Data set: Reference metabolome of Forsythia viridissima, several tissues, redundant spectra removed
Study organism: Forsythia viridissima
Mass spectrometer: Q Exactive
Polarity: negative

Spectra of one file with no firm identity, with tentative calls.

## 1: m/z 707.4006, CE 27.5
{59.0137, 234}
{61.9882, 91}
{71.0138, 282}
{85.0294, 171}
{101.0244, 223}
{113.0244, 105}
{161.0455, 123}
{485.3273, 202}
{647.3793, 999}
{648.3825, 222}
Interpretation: Tentative composition C38H59O12-. Confidence 0.69.
Annotated peaks: 485.3273 C30H45O5-; 161.0455 C6H9O5-; 113.0244 C5H5O3-; 101.0244 C4H5O3-; 85.0294 C4H5O2-; 71.0138 C3H3O2-; 59.0137 C2H3O2-

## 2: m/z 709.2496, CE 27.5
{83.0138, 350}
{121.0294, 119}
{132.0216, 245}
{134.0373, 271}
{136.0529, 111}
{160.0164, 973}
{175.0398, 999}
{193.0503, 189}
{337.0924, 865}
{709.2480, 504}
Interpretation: By mass alone: 121.0294 C7H5O2-, 83.0138 C4H3O2-. Formula: undetermined. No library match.

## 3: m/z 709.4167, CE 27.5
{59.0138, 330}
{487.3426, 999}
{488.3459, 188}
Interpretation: Tentatively Rosamultin, CC1CCC2(C(=O)OC3OC(CO)C(O)C(O)C3O)CCC3(C)C(=CCC4C5(C)CC(O)C(O)C(C)(C)C5CCC43C)C2C1(C)O or a related isomer (C36H58O10, [M+CH3COO]-). Likely class: Prenol lipids. Confidence 0.66.
Annotated peaks: 487.3426 C30H47O5-; 59.0138 C2H3O2-
Possible structures for C36H58O10 [M+CH3COO]- (probability): Pedunculoside, CC1CCC2(C(=O)OC3OC(CO)C(O)C(O)C3O)CCC3(C)C(=CCC4C5(C)CCC(O)C(C)(CO)C5CCC43C)C2C1(C)O 0.19; Arjunglucoside II, CC1(C)CCC2(C(=O)OC3OC(CO)C(O)C(O)C3O)CCC3(C)C(=CCC4C5(C)CC(O)C(O)C(C)(CO)C5CCC43C)C2C1 0.17; Rosamultin, CC1CCC2(C(=O)OC3OC(CO)C(O)C(O)C3O)CCC3(C)C(=CCC4C5(C)CC(O)C(O)C(C)(C)C5CCC43C)C2C1(C)O 0.09; CC1(C)CCC2(C(=O)OC3OC(CO)C(O)C(O)C3O)CCC3(C)C(=CCC4C5(C)CC(O)C(O)C(C)(C)C5CCC43C)C2C1O 0.06; CC1(C)CCC2(C(=O)OC3OC(CO)C(O)C(O)C3O)CCC3(C)C(=CCC4C5(C)CCC(O)C(C)(CO)C5CCC43C)C2C1O 0.03; not listed 0.46

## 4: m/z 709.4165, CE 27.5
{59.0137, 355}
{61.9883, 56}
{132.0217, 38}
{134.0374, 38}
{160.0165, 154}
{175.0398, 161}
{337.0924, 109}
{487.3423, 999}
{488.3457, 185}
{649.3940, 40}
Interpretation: Ion formula C38H61O12-; adduct and structure open.

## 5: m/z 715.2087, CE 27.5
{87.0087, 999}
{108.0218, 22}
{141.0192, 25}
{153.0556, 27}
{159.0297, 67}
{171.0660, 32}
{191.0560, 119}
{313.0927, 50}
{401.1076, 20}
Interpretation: C31H39O19-; most likely C31H40O19 as [M-H]-. No structure assigned. Confidence 0.74.
Annotated peaks: 313.0927 C14H17O8-; 191.0560 C7H11O6-; 159.0297 C6H7O5-; 87.0087 C3H3O3-

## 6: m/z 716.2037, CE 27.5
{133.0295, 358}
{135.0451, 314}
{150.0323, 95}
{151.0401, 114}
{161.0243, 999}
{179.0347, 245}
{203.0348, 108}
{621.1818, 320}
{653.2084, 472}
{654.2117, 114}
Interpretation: Formula: undetermined. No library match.

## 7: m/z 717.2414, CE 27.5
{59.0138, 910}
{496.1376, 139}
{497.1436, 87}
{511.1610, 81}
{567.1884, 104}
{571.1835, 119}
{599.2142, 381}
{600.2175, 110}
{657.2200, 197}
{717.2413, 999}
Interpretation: Precursor loses C2H4O2 to 657.2200, C6H10O4 to 571.1835. By mass alone: 59.0138 C2H3O2-. Ranked ion formulas (unconfirmed): C36H37N4O12-, score 0.14. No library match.

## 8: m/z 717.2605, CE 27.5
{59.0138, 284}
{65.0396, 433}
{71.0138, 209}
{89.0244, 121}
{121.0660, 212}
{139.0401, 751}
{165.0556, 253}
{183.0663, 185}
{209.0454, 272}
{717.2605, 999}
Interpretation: Tentative composition C32H45O18-. Confidence 0.71.
Annotated peaks: 717.2605 C32H45O18- precursor; 209.0454 C10H9O5-; 183.0663 C9H11O4-; 165.0556 C9H9O3-; 139.0401 C7H7O3-; 121.0660 C8H9O-; 89.0244 C3H5O3-; 71.0138 C3H3O2-; 65.0396 C5H5-; 59.0138 C2H3O2-

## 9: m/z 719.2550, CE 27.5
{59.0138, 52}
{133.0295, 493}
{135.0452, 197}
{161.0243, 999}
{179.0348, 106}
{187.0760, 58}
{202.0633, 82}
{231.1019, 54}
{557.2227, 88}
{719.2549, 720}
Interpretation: C35H43O16-; most likely C35H44O16 as [M-H]-. No structure assigned. Confidence 0.86.
Annotated peaks: 719.2549 C35H43O16- precursor; 187.0760 C12H11O2-; 179.0348 C9H7O4-; 161.0243 C9H5O3-; 135.0452 C8H7O2-; 133.0295 C8H5O2-; 59.0138 C2H3O2-

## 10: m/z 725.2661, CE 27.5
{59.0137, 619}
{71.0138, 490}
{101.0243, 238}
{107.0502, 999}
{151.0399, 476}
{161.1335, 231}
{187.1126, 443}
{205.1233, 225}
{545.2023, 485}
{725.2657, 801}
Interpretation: Tentative composition C34H45O17-. Confidence 0.81.
Annotated peaks: 725.2657 C34H45O17- precursor; 545.2023 C28H33O11- (loss of C6H12O6); 205.1233 C13H17O2-; 187.1126 C13H15O-; 161.1335 C12H17-; 151.0399 C8H7O3-; 107.0502 C7H7O-; 101.0243 C4H5O3-; 71.0138 C3H3O2-; 59.0137 C2H3O2-

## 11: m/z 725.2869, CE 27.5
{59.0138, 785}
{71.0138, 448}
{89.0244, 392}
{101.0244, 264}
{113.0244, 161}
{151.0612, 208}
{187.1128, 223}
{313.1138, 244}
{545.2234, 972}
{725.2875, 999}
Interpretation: C31H49O19-; most likely C31H50O19 as [M-H]-. No structure assigned. Confidence 0.85.
Annotated peaks: 725.2875 C31H49O19- precursor; 545.2234 C25H37O13- (loss of C6H12O6); 313.1138 C11H21O10-; 187.1128 C13H15O-; 151.0612 C5H11O5-; 113.0244 C5H5O3-; 101.0244 C4H5O3-; 89.0244 C3H5O3-; 71.0138 C3H3O2-; 59.0138 C2H3O2-

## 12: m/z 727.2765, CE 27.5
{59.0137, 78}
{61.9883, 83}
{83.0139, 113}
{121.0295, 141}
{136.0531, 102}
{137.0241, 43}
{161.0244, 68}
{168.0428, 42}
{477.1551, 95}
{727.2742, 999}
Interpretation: Tentative composition C41H43O12-. Confidence 0.57.
Annotated peaks: 727.2742 C41H43O12- precursor; 477.1551 C27H25O8-; 168.0428 C8H8O4-•; 161.0244 C9H5O3-; 137.0241 C7H5O3-; 136.0531 C8H8O2-•; 121.0295 C7H5O2-; 83.0139 C4H3O2-; 59.0137 C2H3O2-

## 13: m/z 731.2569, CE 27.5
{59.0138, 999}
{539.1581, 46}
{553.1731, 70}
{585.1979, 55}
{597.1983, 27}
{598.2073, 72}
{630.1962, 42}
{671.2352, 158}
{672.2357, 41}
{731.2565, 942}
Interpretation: By mass alone: 59.0138 C2H3O2-. Ranked ion formulas (unconfirmed): C37H39N4O12-, score 0.12. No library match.

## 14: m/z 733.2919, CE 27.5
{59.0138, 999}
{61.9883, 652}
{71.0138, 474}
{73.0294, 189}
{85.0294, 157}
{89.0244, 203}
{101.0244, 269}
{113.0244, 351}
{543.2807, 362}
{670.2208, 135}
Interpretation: Tentative composition C33H49O18-. Confidence 0.77.
Annotated peaks: 543.2807 C27H43O11- (loss of C6H6O7); 113.0244 C5H5O3-; 101.0244 C4H5O3-; 89.0244 C3H5O3-; 85.0294 C4H5O2-; 73.0294 C3H5O2-; 71.0138 C3H3O2-; 59.0138 C2H3O2-

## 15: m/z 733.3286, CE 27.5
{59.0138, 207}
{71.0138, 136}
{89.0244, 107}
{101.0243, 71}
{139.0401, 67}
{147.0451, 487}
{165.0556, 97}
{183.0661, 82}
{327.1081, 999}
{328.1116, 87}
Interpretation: By mass alone: 139.0401 C7H7O3-, 101.0243 C4H5O3-, 89.0244 C3H5O3-, 71.0138 C3H3O2-, 59.0138 C2H3O2-. Formula: undetermined. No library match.

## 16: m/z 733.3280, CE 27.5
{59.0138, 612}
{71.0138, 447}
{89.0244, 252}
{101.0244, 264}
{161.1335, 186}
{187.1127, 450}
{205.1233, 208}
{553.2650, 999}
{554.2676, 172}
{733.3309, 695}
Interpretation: C34H53O17-; most likely C34H54O17 as [M-H]-. No structure assigned. Confidence 0.75.
Annotated peaks: 733.3309 C34H53O17- precursor; 553.2650 C28H41O11- (loss of C6H12O6); 205.1233 C13H17O2-; 187.1127 C13H15O-; 161.1335 C12H17-; 101.0244 C4H5O3-; 89.0244 C3H5O3-; 71.0138 C3H3O2-; 59.0138 C2H3O2-

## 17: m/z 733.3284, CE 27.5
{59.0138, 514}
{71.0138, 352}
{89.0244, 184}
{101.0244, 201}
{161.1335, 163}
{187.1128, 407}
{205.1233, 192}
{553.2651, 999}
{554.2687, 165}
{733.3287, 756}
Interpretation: C34H53O17-; most likely C34H54O17 as [M-H]-. No structure assigned. Confidence 0.75.
Annotated peaks: 733.3287 C34H53O17- precursor; 553.2651 C28H41O11- (loss of C6H12O6); 205.1233 C13H17O2-; 187.1128 C13H15O-; 161.1335 C12H17-; 101.0244 C4H5O3-; 89.0244 C3H5O3-; 71.0138 C3H3O2-; 59.0138 C2H3O2-

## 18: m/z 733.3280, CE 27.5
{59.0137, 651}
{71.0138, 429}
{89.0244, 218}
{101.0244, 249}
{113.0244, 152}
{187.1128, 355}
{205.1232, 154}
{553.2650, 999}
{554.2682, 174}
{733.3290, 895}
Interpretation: C34H53O17-; most likely C34H54O17 as [M-H]-. No structure assigned. Confidence 0.76.
Annotated peaks: 733.3290 C34H53O17- precursor; 553.2650 C28H41O11- (loss of C6H12O6); 205.1232 C13H17O2-; 187.1128 C13H15O-; 113.0244 C5H5O3-; 101.0244 C4H5O3-; 89.0244 C3H5O3-; 71.0138 C3H3O2-; 59.0137 C2H3O2-

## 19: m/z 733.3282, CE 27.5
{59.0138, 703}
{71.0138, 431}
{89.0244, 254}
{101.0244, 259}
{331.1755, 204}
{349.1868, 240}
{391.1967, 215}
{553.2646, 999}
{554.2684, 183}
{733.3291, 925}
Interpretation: C34H53O17-; most likely C34H54O17 as [M-H]-. No structure assigned. Confidence 0.74.
Annotated peaks: 733.3291 C34H53O17- precursor; 349.1868 C16H29O8-; 101.0244 C4H5O3-; 89.0244 C3H5O3-; 71.0138 C3H3O2-; 59.0138 C2H3O2-

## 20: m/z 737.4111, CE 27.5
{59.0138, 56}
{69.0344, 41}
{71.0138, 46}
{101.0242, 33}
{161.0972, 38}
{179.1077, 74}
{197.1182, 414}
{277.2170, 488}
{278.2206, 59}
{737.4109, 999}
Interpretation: C39H61O13-; most likely C39H62O13 as [M-H]-. No structure assigned. Confidence 0.77.
Annotated peaks: 737.4109 C39H61O13- precursor; 277.2170 C18H29O2-; 197.1182 C11H17O3-; 179.1077 C11H15O2-; 161.0972 C11H13O-; 101.0242 C4H5O3-; 71.0138 C3H3O2-; 69.0344 C4H5O-; 59.0138 C2H3O2-

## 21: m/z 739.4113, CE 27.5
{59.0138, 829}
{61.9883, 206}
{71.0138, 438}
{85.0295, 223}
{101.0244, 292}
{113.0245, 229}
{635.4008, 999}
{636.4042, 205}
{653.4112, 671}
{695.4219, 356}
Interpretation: Tentative composition C35H63O16-. Confidence 0.89.
Annotated peaks: 695.4219 C34H63O14- (loss of CO2); 653.4112 C32H61O13- (loss of C3H2O3); 635.4008 C32H59O12- (loss of C3H4O4); 113.0245 C5H5O3-; 101.0244 C4H5O3-; 85.0295 C4H5O2-; 71.0138 C3H3O2-; 59.0138 C2H3O2-

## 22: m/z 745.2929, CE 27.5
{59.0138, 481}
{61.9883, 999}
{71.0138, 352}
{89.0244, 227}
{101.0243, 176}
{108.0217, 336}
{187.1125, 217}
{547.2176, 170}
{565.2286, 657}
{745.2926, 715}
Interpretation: Ion formula C34H49O18-; adduct and structure open. Confidence 0.93.
Annotated peaks: 745.2926 C34H49O18- precursor; 565.2286 C28H37O12- (loss of C6H12O6); 187.1125 C13H15O-; 108.0217 C6H4O2-•; 101.0243 C4H5O3-; 89.0244 C3H5O3-; 71.0138 C3H3O2-; 59.0138 C2H3O2-

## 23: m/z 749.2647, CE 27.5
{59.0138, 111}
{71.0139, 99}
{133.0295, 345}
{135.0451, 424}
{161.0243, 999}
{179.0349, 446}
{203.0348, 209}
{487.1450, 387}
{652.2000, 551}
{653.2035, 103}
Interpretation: C36H45O17-; most likely C36H46O17 as [M-H]-. No structure assigned. Confidence 0.86.
Annotated peaks: 203.0348 C11H7O4-; 179.0349 C9H7O4-; 161.0243 C9H5O3-; 135.0451 C8H7O2-; 133.0295 C8H5O2-; 71.0139 C3H3O2-; 59.0138 C2H3O2-

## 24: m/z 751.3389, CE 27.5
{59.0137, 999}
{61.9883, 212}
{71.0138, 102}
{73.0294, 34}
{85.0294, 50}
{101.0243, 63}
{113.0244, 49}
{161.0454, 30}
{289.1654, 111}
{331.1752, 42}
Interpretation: Tentative composition C34H55O18-. Confidence 0.77.
Annotated peaks: 289.1654 C14H25O6-; 113.0244 C5H5O3-; 101.0243 C4H5O3-; 85.0294 C4H5O2-; 71.0138 C3H3O2-; 59.0137 C2H3O2-

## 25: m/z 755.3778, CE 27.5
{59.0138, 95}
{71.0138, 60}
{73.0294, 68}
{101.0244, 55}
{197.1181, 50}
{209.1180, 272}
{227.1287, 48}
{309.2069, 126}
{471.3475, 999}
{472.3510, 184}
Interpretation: By mass alone: 101.0244 C4H5O3-, 73.0294 C3H5O2-, 71.0138 C3H3O2-, 59.0138 C2H3O2-. Formula: undetermined. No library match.

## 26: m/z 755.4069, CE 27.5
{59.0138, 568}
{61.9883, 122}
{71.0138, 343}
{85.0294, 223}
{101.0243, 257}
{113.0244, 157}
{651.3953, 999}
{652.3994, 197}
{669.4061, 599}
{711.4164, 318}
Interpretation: Ion formula C35H63O17-; adduct and structure open. Confidence 0.93.
Annotated peaks: 669.4061 C32H61O14- (loss of C3H2O3); 113.0244 C5H5O3-; 101.0243 C4H5O3-; 85.0294 C4H5O2-; 71.0138 C3H3O2-; 59.0138 C2H3O2-

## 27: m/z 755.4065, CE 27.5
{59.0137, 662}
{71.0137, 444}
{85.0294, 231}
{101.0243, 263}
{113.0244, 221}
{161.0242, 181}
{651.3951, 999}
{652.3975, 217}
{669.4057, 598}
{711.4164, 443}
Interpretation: C35H63O17-; most likely C35H64O17 as [M-H]-. No structure assigned.

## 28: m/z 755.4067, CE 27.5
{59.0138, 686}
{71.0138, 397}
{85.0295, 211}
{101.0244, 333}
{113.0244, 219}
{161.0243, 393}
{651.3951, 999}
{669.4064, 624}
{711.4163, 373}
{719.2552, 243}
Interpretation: Ion formula C35H63O17-; adduct and structure open. Confidence 0.93.
Annotated peaks: 669.4064 C32H61O14- (loss of C3H2O3); 161.0243 C9H5O3-; 113.0244 C5H5O3-; 101.0244 C4H5O3-; 85.0295 C4H5O2-; 71.0138 C3H3O2-; 59.0138 C2H3O2-

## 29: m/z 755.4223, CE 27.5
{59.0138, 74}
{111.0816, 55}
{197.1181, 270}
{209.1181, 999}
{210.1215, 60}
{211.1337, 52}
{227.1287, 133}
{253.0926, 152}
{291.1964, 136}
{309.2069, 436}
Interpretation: By mass alone: 111.0816 C7H11O-, 59.0138 C2H3O2-. Formula: undetermined. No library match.

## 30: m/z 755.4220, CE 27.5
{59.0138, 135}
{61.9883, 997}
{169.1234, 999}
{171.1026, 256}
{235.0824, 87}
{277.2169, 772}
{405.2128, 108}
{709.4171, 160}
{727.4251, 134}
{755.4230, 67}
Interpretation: Precursor loses CH2O2 to 709.4171. By mass alone: 169.1234 C10H17O2-, 59.0138 C2H3O2-. Formula: undetermined. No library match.

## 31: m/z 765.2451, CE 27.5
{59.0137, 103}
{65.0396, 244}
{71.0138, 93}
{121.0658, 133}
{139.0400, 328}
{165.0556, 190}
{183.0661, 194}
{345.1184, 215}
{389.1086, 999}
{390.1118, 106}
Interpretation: By mass alone: 139.0400 C7H7O3-, 121.0658 C8H9O-, 71.0138 C3H3O2-, 65.0396 C5H5-, 59.0137 C2H3O2-. Formula: undetermined. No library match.

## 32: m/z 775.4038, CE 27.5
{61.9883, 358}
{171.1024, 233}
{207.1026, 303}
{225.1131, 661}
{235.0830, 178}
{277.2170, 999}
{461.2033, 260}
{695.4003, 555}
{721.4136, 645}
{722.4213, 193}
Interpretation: Formula: undetermined. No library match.

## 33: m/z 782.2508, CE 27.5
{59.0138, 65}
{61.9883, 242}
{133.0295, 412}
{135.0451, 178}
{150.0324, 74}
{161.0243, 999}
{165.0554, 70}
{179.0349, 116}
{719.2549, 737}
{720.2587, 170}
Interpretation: By mass alone: 59.0138 C2H3O2-. Formula: undetermined. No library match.

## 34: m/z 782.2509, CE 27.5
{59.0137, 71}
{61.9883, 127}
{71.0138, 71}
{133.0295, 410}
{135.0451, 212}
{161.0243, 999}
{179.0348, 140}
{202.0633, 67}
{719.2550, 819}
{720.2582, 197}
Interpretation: By mass alone: 71.0138 C3H3O2-, 59.0137 C2H3O2-. Formula: undetermined. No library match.
